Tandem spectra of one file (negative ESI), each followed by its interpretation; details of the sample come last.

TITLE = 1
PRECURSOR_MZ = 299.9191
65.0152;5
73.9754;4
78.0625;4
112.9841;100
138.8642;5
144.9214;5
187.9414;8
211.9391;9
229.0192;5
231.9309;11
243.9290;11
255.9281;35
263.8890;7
Reads as inorganic or metal-containing ion. (p = 0.80). Retention 1783 s. CE 21.5.

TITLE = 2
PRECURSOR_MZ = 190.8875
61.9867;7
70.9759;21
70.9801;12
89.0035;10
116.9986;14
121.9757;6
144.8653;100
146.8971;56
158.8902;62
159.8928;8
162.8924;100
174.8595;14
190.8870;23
Reads as inorganic or metal-containing ion. (p = 0.80) The spectrum may be mixed. Retention 1783 s. CE 21.5.

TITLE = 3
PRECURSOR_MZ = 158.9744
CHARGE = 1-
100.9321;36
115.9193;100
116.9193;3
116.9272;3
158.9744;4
Reads as inorganic or metal-containing ion. (p = 0.80). Retention 1784 s. CE 21.5.

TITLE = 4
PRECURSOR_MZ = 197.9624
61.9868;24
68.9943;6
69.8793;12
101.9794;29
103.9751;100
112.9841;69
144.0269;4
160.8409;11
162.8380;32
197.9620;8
Reads as inorganic or metal-containing ion. (p = 0.80). Retention 1784 s. CE 21.5.

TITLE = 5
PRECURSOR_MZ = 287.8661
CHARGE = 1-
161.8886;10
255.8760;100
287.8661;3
Reads as inorganic or metal-containing ion. A better scan would help confirm this. (p = 0.78). Retention 1784 s. CE 21.5.

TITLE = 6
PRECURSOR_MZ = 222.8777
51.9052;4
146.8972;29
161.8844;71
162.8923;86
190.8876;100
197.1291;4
Reads as inorganic or metal-containing ion. (p = 0.80). Retention 1784 s. CE 21.5.

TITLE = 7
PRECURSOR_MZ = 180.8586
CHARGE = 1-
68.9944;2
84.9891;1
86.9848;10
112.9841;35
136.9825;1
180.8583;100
Reads as inorganic or metal-containing ion. (p = 0.80) The spectrum may be mixed. Retention 1784 s. CE 21.5.

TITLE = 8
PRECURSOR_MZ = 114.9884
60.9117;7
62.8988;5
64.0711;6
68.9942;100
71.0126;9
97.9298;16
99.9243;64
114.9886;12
Reads as inorganic or metal-containing ion. A better scan would help confirm this. (p = 0.78) The spectrum may be mixed. Retention 1784 s. CE 21.5.

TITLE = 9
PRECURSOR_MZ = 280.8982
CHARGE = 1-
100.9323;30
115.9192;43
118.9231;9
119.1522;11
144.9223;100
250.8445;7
Reads as inorganic or metal-containing ion. (p = 0.80). Retention 1785 s. CE 21.5.

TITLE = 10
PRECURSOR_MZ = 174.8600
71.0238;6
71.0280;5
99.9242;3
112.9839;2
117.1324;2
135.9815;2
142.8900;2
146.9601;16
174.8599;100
Reads as inorganic or metal-containing ion. (p = 0.80) The spectrum may be mixed. Retention 1785 s. CE 21.5.

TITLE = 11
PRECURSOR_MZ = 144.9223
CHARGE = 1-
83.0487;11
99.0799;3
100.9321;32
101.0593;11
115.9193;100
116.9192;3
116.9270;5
Reads as inorganic or metal-containing ion. (p = 0.80). Retention 1785 s. CE 21.5.

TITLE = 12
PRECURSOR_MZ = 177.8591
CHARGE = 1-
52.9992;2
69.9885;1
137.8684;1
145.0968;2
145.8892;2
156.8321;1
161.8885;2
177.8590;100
Reads as inorganic or metal-containing ion. A better scan would help confirm this. (p = 0.78). Retention 1786 s. CE 21.5.

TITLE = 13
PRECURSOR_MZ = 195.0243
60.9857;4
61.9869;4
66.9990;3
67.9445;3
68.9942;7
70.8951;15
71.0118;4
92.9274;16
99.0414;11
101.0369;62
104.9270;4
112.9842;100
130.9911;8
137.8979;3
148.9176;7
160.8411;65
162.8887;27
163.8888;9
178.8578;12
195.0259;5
Reads as inorganic or metal-containing ion. (p = 0.80) The spectrum may be mixed. Retention 1786 s. CE 21.5.

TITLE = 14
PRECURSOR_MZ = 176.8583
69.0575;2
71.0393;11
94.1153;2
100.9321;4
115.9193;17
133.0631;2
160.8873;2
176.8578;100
Reads as inorganic or metal-containing ion. (p = 0.80). Retention 1786 s. CE 21.5.

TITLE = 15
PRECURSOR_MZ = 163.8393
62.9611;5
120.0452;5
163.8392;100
Reads as inorganic or metal-containing ion. A better scan would help confirm this. (p = 0.78). Retention 1786 s. CE 21.5.

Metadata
Sample origin: Solanum lycopersicum
Mass spectrometer: Thermo Q Exactive Plus Orbitrap
Sample metadata: treatment: control (no waterlogging); method: C30 reversed phase, negative mode; extract: isopropanol/chloroform/methanol lipid extraction; material: roots; strain: Moneymaker; chromatography: Reversed phase; Thermo Accucore C30 (150 x 2.1mm,2.6um)
Title: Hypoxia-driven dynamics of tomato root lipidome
